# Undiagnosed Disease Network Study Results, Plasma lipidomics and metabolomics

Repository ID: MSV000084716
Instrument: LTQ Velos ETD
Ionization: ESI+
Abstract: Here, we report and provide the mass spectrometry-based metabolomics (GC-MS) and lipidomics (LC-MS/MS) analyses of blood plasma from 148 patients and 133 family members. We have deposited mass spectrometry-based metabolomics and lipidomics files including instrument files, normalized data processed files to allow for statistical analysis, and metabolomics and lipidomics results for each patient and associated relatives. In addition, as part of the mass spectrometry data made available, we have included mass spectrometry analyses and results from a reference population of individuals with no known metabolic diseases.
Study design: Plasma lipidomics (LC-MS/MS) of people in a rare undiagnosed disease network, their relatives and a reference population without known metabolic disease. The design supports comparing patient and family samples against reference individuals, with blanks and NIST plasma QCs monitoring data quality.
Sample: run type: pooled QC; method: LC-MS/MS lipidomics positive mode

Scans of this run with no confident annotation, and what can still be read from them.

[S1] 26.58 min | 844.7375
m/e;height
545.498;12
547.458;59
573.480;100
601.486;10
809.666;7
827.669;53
Composition C53H98NO6+; not identified further.

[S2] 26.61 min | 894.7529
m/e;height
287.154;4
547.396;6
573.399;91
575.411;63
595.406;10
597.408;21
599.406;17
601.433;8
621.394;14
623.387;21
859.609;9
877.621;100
Tentative composition C57H100NO6+. Some main peaks are unassigned, so the spectrum may be mixed.

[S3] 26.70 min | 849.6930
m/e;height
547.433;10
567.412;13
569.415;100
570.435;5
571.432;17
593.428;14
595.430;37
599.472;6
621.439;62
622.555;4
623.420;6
Composition C53H94NaO6+; not identified further. A better scan would help confirm this.

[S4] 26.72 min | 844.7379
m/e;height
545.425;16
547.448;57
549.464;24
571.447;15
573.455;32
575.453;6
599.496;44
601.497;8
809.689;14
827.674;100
Tentative composition C53H98NO6+. Some main peaks are unassigned, so the spectrum may be mixed.

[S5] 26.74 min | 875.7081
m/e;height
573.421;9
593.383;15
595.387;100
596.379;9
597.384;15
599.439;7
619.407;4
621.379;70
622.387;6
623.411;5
Composition C55H96NaO6+; not identified further. A better scan would help confirm this. Some main peaks are unassigned, so the spectrum may be mixed.

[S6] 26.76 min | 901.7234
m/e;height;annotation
95.085;2;C7H11+
263.237;2;C18H31O+
303.229;2;C18H32NaO2+
597.487;2;
599.504;21;C39H67O4+
600.508;4;
601.519;2;C39H69O4+
619.470;3;
621.486;31;
622.490;7;
623.502;2;
901.725;100;C57H98NaO6+ precursor
Tentative composition C57H98NaO6+.

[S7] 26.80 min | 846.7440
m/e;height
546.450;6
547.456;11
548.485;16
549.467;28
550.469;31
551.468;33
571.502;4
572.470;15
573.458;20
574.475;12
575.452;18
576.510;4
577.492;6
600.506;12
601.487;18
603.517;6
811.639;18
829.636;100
Composition C53H98NO6+; not identified further. What was isolated is the M+2 isotope of that ion.

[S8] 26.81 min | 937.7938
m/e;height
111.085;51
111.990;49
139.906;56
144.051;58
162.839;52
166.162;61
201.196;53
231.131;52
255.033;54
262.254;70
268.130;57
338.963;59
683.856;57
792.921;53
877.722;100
Tentative composition C59H105N2O6+. Another ion of the same compound would help confirm this.

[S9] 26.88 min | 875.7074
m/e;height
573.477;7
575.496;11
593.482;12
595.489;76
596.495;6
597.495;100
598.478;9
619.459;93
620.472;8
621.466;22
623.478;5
Tentative composition C55H96NaO6+. A better scan would help confirm this.

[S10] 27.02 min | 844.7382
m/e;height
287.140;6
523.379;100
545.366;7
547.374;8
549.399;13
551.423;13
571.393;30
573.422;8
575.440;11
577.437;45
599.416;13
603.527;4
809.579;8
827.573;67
Tentative composition C53H98NO6+. A better scan would help confirm this. Some main peaks are unassigned, so the spectrum may be mixed.

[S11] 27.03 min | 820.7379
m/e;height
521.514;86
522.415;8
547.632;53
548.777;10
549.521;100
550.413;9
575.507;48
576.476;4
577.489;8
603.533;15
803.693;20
Composition C51H98NO6+; not identified further.

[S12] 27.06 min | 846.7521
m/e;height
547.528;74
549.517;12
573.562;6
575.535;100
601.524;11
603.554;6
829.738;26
Composition C53H100NO6+; not identified further. A better scan would help confirm this.

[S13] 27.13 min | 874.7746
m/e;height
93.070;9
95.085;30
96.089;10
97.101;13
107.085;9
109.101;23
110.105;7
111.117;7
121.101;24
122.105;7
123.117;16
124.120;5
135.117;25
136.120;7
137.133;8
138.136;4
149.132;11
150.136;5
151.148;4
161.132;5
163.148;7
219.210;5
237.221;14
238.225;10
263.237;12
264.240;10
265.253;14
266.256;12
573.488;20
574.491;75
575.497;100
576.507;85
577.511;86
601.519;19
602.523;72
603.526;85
Tentative composition C55H102NO6+. What was isolated is the M+2 isotope of that ion.

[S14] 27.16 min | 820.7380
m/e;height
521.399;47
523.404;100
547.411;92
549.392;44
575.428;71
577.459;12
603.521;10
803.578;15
Composition C51H98NO6+; not identified further. A better scan would help confirm this. Some main peaks are unassigned, so the spectrum may be mixed.

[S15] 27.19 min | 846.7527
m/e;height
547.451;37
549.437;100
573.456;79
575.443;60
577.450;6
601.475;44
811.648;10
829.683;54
Tentative composition C53H100NO6+. Some main peaks are unassigned, so the spectrum may be mixed.

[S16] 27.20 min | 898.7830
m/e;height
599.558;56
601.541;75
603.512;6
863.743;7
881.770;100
Tentative composition C57H104NO6+.
